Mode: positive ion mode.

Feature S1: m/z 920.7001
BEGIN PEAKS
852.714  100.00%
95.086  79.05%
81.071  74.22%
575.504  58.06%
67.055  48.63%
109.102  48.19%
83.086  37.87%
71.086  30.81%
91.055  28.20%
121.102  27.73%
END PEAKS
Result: Low-mass fragments fit 95.086 C7H11+, 81.071 C6H9+, 67.055 C5H7+. No confident formula. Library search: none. The spectrum may be mixed. Elutes at 1158 s. Energy setting: 27.5.

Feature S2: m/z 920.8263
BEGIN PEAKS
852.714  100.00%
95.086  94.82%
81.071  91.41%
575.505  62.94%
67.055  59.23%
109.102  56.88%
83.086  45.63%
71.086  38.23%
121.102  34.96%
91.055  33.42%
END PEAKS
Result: Main product ions: 95.086 C7H11+, 81.071 C6H9+. Ion formula probably C57H110NO7+. Confidence 0.88. The spectrum may be mixed. Elutes at 1158 s. Energy setting: 27.5.

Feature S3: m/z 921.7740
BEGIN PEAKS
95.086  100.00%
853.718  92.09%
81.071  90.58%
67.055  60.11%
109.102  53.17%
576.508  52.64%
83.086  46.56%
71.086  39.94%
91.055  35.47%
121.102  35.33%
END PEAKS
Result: Composition C59H102NO6+; not identified further. Class: Glycerolipids. What was isolated is the M+1 isotope of that ion. Confidence 0.96. Elutes at 1160 s. Energy setting: 27.5.

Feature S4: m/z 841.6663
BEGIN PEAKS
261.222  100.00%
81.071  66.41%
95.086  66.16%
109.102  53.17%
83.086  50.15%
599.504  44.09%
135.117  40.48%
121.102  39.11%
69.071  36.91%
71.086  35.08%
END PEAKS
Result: Ion formula probably C51H94KO6+. Elutes at 1161 s. Energy setting: 27.5.

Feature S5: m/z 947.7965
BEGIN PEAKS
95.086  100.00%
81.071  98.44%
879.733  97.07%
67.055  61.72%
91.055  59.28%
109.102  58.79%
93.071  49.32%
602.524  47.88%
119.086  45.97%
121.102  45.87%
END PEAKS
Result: Low-mass fragments fit 95.086 C7H11+, 81.071 C6H9+, 67.055 C5H7+. No confident formula. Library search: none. Elutes at 1161 s. Energy setting: 27.5.

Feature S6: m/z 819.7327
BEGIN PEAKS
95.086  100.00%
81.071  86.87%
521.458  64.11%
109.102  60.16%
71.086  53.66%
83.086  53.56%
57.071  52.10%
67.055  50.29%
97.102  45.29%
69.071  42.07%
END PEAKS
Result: Low-mass fragments fit 109.102 C8H13+, 95.086 C7H11+, 81.071 C6H9+. No confident formula. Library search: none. Elutes at 1163 s. Energy setting: 27.5.

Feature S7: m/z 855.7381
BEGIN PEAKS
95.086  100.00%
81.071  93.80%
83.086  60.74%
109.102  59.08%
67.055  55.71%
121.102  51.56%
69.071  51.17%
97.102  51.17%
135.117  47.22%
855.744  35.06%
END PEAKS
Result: Low-mass fragments fit 95.086 C7H11+, 83.086 C6H11+, 81.071 C6H9+. No confident formula. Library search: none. Elutes at 1164 s. Energy setting: 27.5.

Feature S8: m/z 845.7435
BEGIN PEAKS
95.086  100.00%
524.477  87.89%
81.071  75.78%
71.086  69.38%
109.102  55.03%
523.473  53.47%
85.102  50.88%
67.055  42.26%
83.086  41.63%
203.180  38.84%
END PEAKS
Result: Ion formula probably C53H98NO6+. Elutes at 1165 s. Energy setting: 27.5.

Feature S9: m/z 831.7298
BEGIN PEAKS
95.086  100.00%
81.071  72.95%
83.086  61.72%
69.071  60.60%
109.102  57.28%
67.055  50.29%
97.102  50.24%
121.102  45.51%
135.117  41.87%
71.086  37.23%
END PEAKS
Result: Low-mass fragments fit 95.086 C7H11+, 83.086 C6H11+, 81.071 C6H9+. No confident formula. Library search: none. Elutes at 1166 s. Energy setting: 27.5.

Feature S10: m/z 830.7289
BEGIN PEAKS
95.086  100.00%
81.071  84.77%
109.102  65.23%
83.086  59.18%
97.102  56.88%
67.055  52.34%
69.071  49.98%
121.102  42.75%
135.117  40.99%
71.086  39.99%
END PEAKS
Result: Ion formula probably C53H97O6+. Elutes at 1168 s. Energy setting: 27.5.

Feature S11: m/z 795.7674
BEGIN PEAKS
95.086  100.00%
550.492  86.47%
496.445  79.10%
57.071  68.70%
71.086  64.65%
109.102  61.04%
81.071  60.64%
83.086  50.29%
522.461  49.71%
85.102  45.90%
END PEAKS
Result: Low-mass fragments fit 109.102 C8H13+, 95.086 C7H11+, 71.086 C5H11+. No confident formula. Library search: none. The spectrum may be mixed. Elutes at 1168 s. Energy setting: 27.5.

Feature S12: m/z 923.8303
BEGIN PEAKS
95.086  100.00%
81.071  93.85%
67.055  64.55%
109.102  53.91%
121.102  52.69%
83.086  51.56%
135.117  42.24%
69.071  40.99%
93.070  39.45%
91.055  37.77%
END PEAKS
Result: Low-mass fragments fit 95.086 C7H11+, 81.071 C6H9+, 67.055 C5H7+. No confident formula. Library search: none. The spectrum may be mixed. Elutes at 1169 s. Energy setting: 27.5.

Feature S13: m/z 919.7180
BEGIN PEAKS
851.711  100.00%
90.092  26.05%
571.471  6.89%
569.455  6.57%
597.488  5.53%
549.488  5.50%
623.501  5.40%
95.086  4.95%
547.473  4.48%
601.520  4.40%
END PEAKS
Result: Composition C57H100KO6+; not identified further. This ion alone may not settle the call. Elutes at 1171 s. Energy setting: 27.5.

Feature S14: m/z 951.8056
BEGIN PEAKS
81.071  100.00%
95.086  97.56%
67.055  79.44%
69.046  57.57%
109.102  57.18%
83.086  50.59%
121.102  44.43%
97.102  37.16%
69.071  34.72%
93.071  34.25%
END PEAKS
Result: Low-mass fragments fit 95.086 C7H11+, 81.071 C6H9+, 67.055 C5H7+. No confident formula. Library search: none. Elutes at 1171 s. Energy setting: 27.5.

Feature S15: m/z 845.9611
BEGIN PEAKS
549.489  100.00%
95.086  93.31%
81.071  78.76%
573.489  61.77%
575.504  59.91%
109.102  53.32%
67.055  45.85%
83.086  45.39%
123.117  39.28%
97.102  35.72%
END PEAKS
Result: Low-mass fragments fit 109.102 C8H13+, 95.086 C7H11+, 81.071 C6H9+. No confident formula. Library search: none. The spectrum may be mixed. Elutes at 1178 s. Energy setting: 27.5.

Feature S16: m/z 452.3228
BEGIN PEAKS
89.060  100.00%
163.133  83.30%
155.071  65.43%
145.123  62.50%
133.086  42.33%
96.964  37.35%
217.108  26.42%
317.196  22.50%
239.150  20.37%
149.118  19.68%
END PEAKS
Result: Peaks explained: 217.108 C10H17O5+, 163.133 C8H19O3+, 155.071 C8H11O3+, 145.123 C8H17O2+, 133.086 C6H13O3+, 89.060 C4H9O2+. [M+NH4]+ of C22H42O8, probably Bis[2-(2-butoxyethoxy)ethyl] hexandioate, CCCCOCCOCCOC(=O)CCCCC(=O)OCCOCCOCCCC. Confidence 0.72. Elutes at 1179 s. Energy setting: 27.5.
Candidates for C22H42O8 [M+NH4]+, with the chance of each: Bis[2-(2-butoxyethoxy)ethyl] hexandioate, CCCCOCCOCCOC(=O)CCCCC(=O)OCCOCCOCCCC (72%); none of these (28%)

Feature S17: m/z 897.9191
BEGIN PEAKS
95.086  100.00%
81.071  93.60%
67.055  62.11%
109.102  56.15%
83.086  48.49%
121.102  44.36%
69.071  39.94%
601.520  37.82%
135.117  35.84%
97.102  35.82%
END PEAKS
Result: Low-mass fragments fit 95.086 C7H11+, 81.071 C6H9+, 67.055 C5H7+. No confident formula. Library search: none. The spectrum may be mixed. Elutes at 1179 s. Energy setting: 27.5.

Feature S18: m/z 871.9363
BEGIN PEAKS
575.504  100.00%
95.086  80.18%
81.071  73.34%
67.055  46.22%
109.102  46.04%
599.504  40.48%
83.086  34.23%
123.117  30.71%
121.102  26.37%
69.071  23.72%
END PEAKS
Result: Low-mass fragments fit 95.086 C7H11+, 81.071 C6H9+, 67.055 C5H7+. No confident formula. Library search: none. The spectrum may be mixed. Elutes at 1179 s. Energy setting: 27.5.

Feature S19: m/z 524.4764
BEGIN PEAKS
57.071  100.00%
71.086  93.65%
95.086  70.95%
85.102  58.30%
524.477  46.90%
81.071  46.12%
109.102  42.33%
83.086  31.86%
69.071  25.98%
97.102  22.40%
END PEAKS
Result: Ion formula probably C33H63O4+. Elutes at 1179 s. Energy setting: 27.5.

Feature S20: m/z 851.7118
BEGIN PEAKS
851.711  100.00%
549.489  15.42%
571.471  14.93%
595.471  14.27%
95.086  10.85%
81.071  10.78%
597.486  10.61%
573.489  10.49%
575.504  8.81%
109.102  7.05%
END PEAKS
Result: Main product ions: 595.471 C37H64NaO4+, 571.471 C35H64NaO4+, 95.086 C7H11+, 81.071 C6H9+. C53H96NaO6+; most likely C53H96O6 as [M+Na]+. No structure assigned. Class: Glycerolipids. Confidence 0.88. Elutes at 1180 s. Energy setting: 27.5.

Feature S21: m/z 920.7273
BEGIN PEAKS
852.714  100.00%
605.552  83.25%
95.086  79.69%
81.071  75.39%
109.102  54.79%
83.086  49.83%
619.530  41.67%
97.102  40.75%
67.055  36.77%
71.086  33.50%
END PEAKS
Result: Low-mass fragments fit 109.102 C8H13+, 95.086 C7H11+, 81.071 C6H9+. No confident formula. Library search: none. Elutes at 1182 s. Energy setting: 27.5.

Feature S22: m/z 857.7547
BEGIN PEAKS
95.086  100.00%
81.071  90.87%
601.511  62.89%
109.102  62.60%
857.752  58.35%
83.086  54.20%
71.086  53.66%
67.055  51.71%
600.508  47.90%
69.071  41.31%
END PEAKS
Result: Ion formula probably C55H99O6+. What was isolated is the M+2 isotope of that ion. Confidence 0.52. Elutes at 1182 s. Energy setting: 27.5.

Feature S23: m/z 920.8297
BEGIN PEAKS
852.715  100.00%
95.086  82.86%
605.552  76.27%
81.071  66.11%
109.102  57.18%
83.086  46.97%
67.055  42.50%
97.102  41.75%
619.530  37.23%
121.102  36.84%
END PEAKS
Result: Assigned ions: 605.552 C39H73O4+, 95.086 C7H11+. Ion formula probably C57H110NO7+. Class: Glycerolipids. Confidence 0.88. The spectrum may be mixed. Elutes at 1182 s. Energy setting: 27.5.

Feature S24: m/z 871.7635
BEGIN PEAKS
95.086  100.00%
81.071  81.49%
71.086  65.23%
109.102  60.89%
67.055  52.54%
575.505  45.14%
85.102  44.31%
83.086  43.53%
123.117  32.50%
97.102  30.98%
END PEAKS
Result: Ion formula probably C55H100NO6+. Elutes at 1184 s. Energy setting: 27.5.

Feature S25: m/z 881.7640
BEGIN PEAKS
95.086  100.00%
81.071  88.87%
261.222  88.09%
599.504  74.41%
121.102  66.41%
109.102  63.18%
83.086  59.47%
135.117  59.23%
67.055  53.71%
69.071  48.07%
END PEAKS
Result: Ion formula probably C57H101O6+. Elutes at 1184 s. Energy setting: 27.5.

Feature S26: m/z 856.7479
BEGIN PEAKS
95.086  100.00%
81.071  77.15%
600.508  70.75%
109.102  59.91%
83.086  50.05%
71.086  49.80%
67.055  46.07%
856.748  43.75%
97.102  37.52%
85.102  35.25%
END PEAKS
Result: Ion formula probably C55H99O6+. Elutes at 1184 s. Energy setting: 27.5.

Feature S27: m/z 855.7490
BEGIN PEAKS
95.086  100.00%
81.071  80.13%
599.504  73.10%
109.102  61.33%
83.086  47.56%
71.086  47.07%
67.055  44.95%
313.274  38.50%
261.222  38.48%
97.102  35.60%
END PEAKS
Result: C55H99O6+; most likely C55H98O6 as [M+H]+. No structure assigned. Class: Glycerolipids. A better scan would help confirm this. Confidence 0.85. Elutes at 1185 s. Energy setting: 27.5.

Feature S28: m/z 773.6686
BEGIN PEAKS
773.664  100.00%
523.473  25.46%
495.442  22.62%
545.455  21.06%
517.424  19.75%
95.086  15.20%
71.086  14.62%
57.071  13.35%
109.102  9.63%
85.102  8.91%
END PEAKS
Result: Fragments: 545.455 C33H62NaO4+, 517.424 C31H58NaO4+. C47H90NaO6+; most likely C47H90O6 as [M+Na]+. No structure assigned. Class: Glycerolipids. Confidence 0.88. Elutes at 1185 s. Energy setting: 27.5.

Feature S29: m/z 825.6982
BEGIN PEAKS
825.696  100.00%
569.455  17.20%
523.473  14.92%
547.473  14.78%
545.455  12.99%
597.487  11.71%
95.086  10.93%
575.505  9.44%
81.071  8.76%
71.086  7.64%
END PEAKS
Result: Assigned ions: 597.487 C37H66NaO4+, 569.455 C35H62NaO4+, 545.455 C33H62NaO4+. C51H94NaO6+; most likely C51H94O6 as [M+Na]+. No structure assigned. Class: Glycerolipids. Confidence 0.83. Elutes at 1186 s. Energy setting: 27.5.

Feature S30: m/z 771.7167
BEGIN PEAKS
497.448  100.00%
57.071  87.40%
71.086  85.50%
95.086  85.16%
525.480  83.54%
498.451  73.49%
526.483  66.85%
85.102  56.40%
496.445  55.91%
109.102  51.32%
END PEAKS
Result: Low-mass fragments fit 95.086 C7H11+, 85.102 C6H13+, 71.086 C5H11+. No confident formula. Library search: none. Elutes at 1189 s. Energy setting: 27.5.

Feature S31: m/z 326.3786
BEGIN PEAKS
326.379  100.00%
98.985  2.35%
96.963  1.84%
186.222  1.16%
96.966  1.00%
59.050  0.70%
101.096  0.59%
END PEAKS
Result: Ion formula probably C22H48N+. Elutes at 1189 s. Energy setting: 27.5.

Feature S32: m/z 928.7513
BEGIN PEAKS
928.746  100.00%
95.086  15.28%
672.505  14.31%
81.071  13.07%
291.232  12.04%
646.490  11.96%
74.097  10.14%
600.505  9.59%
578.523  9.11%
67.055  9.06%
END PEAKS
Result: Low-mass fragments fit 95.086 C7H11+, 81.071 C6H9+, 74.097 C4H12N+. No confident formula. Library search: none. Elutes at 1192 s. Energy setting: 27.5.

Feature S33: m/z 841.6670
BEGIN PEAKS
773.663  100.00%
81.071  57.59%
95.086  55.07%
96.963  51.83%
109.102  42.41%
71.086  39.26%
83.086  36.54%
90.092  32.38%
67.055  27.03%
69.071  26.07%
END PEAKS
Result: Composition C51H94KO6+; not identified further. Class: Glycerolipids. This ion alone may not settle the call. Confidence 0.92. Elutes at 1192 s. Energy setting: 27.5.

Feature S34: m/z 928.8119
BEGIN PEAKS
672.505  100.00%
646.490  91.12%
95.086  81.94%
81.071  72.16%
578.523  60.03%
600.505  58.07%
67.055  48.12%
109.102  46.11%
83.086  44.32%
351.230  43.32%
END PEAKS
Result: Low-mass fragments fit 95.086 C7H11+, 81.071 C6H9+, 67.055 C5H7+. No confident formula. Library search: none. The spectrum may be mixed. Elutes at 1195 s. Energy setting: 27.5.

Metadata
Species: Homo sapiens
Instrument: Thermo Q Exactive Orbitrap
Study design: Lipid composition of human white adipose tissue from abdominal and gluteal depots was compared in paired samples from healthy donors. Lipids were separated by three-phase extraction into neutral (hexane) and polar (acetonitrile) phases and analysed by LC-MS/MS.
Run details: material: adipose tissue; extract: hexane phase (neutral lipids); clinical group: healthy; extraction phase: HEX; chromatography: Reversed phase; Thermo Accucore C18 (150 x 2.1mm,2.6um)
Project: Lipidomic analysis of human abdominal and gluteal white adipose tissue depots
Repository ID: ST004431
